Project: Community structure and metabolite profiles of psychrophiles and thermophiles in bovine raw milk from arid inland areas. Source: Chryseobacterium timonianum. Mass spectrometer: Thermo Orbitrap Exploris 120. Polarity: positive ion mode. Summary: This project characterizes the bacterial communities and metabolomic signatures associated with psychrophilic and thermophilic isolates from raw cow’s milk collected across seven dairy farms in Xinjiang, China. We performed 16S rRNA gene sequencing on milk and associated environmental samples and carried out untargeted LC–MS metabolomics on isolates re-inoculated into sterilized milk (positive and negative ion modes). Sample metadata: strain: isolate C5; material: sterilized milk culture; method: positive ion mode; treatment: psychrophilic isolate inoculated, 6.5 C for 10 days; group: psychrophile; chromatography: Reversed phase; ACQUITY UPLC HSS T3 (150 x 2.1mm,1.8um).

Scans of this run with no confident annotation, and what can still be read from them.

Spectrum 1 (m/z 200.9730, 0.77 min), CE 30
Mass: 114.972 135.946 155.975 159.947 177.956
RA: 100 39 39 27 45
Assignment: Likely inorganic or metal-containing ion.

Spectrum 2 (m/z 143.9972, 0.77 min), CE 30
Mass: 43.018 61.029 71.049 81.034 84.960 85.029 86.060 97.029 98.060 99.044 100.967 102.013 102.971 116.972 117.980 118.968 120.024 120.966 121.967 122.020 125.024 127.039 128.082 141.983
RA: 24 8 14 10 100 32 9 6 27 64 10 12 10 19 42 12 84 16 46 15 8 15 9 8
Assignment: Likely inorganic or metal-containing ion. A better scan would help confirm this.

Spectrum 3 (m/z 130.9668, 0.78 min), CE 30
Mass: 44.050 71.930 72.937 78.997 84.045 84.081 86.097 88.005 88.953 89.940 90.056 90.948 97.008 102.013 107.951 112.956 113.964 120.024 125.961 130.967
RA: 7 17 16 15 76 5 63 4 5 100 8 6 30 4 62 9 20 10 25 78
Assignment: Likely iron adduct ion: FeC2H5NO2+.

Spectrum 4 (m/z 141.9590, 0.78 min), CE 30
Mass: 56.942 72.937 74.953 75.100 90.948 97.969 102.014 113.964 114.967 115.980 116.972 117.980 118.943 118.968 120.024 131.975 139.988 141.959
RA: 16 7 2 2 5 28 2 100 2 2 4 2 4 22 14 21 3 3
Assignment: Likely inorganic or metal-containing ion.

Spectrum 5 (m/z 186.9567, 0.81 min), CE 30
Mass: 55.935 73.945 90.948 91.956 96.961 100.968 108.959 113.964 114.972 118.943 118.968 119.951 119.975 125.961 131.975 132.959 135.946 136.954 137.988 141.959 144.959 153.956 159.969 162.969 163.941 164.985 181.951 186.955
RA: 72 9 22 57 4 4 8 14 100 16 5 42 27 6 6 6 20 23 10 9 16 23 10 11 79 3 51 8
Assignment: Likely inorganic or metal-containing ion.

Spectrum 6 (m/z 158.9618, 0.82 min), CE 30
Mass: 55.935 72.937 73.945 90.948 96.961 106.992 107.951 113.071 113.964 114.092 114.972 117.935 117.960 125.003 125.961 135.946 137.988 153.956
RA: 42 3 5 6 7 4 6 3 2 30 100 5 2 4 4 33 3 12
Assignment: Likely inorganic or metal-containing ion.

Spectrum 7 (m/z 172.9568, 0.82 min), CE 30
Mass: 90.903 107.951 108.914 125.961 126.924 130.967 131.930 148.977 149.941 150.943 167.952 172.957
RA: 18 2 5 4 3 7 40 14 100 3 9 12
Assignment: Likely inorganic or metal-containing ion.

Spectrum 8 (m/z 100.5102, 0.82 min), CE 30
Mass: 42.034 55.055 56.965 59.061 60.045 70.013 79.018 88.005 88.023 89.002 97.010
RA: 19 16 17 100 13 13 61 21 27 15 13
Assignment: Not annotated.
